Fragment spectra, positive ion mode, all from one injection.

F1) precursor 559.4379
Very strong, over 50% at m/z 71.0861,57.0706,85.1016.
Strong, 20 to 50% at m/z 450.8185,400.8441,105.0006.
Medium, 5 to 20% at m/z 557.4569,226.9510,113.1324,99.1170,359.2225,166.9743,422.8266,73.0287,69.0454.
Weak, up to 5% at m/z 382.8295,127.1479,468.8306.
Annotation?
Fragments with one fitting formula: 113.1324 C8H17+, 99.1170 C7H15+, 85.1016 C6H13+, 73.0287 C3H5O2+, 71.0861 C5H11+, 69.0454 C3H5N2+, 57.0706 C4H9+. Retention time: 20.8 min.

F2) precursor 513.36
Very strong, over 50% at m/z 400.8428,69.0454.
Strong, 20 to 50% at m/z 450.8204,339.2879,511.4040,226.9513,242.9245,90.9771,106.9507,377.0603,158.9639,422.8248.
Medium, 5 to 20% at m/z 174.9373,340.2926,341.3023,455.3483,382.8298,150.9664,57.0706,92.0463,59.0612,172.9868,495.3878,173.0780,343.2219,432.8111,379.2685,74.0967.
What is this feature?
Fragments with one fitting formula: 74.0967 C4H12N+, 69.0454 C3H5N2+, 59.0612 C2H7N2+, 57.0706 C4H9+. Retention time: 20.8 min.

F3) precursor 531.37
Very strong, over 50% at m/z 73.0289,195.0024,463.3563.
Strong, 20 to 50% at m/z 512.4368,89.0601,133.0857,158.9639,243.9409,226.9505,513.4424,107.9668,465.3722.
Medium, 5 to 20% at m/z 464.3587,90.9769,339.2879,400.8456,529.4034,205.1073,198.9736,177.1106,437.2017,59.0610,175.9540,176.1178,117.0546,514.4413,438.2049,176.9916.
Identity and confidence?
Fragments with one fitting formula: 117.0546 C5H9O3+, 89.0601 C4H9O2+, 73.0289 C3H5O2+, 59.0610 C2H7N2+. Commonly read as 89.0601 (polyethylene glycol unit), though other structures fit. Retention time: 20.9 min.

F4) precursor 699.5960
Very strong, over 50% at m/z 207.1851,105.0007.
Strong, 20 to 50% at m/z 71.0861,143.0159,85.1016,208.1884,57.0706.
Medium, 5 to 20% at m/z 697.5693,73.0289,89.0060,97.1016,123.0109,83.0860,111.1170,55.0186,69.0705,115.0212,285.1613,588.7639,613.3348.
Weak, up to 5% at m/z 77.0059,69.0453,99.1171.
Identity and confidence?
Fragments with one fitting formula: 111.1170 C8H15+, 97.1016 C7H13+, 85.1016 C6H13+, 83.0860 C6H11+, 73.0289 C3H5O2+, 71.0861 C5H11+, 69.0705 C5H9+, 57.0706 C4H9+, 55.0186 C3H3O+. Retention time: 20.9 min.

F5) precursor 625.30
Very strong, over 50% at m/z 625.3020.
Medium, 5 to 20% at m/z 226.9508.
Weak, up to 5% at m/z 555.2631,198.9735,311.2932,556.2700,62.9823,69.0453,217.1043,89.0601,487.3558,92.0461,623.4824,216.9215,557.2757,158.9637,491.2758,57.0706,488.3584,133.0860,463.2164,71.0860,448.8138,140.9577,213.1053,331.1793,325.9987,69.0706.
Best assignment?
Fragments with one fitting formula: 89.0601 C4H9O2+, 71.0860 C5H11+, 69.0706 C5H9+, 69.0453 C3H5N2+, 57.0706 C4H9+. Commonly read as 89.0601 (polyethylene glycol unit), though other structures fit. Retention time: 20.9 min.

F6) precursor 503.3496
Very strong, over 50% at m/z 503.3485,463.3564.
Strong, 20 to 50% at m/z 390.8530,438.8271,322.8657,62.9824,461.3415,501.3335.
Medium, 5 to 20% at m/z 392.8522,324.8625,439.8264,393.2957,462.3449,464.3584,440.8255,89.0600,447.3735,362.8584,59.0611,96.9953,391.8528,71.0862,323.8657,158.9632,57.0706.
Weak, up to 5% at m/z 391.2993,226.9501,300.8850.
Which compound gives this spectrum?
Fragments with one fitting formula: 89.0600 C4H9O2+, 71.0862 C5H11+, 59.0611 C2H7N2+, 57.0706 C4H9+. Commonly read as 89.0600 (polyethylene glycol unit), though other structures fit. Retention time: 20.9 min.

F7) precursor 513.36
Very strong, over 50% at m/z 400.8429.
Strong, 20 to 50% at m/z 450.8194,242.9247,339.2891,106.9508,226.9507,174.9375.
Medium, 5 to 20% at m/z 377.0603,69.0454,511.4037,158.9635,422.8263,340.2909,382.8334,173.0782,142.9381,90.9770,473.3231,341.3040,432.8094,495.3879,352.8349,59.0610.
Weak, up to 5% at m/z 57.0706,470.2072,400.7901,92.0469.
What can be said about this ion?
Fragments with one fitting formula: 69.0454 C3H5N2+, 59.0610 C2H7N2+. Retention time: 21.0 min.

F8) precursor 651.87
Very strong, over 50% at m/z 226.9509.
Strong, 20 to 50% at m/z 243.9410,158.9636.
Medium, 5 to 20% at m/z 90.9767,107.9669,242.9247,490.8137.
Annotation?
Reads as inorganic or metal-containing ion. Retention time: 21.1 min.

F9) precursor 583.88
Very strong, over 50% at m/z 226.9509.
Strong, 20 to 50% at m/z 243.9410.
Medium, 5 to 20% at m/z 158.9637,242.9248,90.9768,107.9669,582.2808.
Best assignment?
Reads as inorganic or metal-containing ion. Retention time: 21.1 min.

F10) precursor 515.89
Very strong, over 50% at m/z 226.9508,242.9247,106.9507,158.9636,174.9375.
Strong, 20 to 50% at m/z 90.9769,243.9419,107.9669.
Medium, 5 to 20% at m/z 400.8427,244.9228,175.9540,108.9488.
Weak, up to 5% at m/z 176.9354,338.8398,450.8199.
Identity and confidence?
Reads as inorganic or metal-containing ion. Retention time: 21.2 min.

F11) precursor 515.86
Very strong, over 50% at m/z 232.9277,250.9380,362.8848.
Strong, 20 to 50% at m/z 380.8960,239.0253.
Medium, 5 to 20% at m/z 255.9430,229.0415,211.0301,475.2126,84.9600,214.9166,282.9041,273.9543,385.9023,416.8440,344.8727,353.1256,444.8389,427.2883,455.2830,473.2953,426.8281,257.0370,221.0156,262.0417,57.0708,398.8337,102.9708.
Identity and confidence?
Reads as inorganic or metal-containing ion. Retention time: 21.4 min.

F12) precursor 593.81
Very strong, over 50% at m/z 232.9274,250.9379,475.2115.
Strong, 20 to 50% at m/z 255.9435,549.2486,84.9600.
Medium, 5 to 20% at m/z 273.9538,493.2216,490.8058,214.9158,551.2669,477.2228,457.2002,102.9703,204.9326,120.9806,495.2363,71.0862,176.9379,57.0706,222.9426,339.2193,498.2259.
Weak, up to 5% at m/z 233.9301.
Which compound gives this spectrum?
Reads as inorganic or metal-containing ion. A better scan would help confirm this. Retention time: 21.5 min.

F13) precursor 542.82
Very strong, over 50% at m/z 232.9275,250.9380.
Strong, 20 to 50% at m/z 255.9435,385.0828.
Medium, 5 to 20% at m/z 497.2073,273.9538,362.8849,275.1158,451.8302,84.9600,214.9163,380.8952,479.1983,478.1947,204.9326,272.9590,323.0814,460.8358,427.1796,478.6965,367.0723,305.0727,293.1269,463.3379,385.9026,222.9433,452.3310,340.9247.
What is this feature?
Reads as inorganic or metal-containing ion. Retention time: 21.5 min.

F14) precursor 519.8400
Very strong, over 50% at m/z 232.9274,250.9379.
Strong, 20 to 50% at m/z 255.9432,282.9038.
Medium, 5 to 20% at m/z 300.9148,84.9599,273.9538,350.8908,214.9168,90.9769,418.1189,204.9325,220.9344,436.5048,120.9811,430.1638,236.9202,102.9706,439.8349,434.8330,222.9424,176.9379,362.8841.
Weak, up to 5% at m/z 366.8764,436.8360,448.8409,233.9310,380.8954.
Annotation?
Reads as inorganic or metal-containing ion. Retention time: 21.5 min.

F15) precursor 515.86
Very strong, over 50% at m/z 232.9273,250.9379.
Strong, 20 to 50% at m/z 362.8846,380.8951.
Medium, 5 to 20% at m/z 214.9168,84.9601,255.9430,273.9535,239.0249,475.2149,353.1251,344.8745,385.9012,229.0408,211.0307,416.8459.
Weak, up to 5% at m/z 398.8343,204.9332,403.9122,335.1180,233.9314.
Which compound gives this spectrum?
Reads as inorganic or metal-containing ion. Retention time: 21.6 min.

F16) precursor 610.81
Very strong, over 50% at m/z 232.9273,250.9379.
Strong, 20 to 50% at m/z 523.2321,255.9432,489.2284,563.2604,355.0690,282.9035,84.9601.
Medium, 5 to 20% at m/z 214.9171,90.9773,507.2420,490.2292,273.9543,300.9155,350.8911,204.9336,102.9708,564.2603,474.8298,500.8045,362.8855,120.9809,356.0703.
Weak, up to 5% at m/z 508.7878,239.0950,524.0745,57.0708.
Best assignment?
Reads as inorganic or metal-containing ion. Retention time: 21.6 min.

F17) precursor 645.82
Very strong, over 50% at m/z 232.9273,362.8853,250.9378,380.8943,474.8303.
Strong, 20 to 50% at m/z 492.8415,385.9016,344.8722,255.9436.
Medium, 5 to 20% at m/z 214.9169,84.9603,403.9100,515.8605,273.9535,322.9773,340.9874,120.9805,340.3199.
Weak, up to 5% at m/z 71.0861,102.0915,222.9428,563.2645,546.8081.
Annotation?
Reads as inorganic or metal-containing ion. Retention time: 21.6 min.

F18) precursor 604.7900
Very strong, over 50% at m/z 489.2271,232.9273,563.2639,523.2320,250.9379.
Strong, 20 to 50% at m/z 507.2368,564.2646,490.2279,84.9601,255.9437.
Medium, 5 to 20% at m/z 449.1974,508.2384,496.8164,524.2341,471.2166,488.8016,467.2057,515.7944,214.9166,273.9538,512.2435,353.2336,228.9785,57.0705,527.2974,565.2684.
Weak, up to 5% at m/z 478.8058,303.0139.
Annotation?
Reads as inorganic or metal-containing ion. A better scan would help confirm this. Retention time: 21.6 min.

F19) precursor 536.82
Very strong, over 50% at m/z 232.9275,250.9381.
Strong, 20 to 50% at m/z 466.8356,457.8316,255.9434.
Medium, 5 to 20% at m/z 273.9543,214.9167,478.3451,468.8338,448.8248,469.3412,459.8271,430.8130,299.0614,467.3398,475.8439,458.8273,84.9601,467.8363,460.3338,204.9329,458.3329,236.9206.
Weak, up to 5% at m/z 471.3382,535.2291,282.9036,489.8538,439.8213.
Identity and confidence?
Reads as inorganic or metal-containing ion. Retention time: 21.6 min.

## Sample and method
Organism: Nostoc punctiforme
Instrument: Q Exactive
Preparation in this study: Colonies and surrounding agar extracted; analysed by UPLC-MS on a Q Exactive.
Genotype: pks2 knockout
Strain: ATCC 29133 (PCC 73102)
Extract: colony and surrounding agar
Data set: Nostoc punctiforme ATCC 29133
